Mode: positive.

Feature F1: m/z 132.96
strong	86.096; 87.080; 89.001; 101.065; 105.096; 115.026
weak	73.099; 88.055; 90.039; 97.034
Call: Likely inorganic or metal-containing ion. This scan alone may not settle the call. Confidence 0.78. Elutes at 211 s.

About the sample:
Source: Homo sapiens
MS platform: LTQ Orbitrap Velos (Thermo Scientific)
Material: maternal plasma
Study: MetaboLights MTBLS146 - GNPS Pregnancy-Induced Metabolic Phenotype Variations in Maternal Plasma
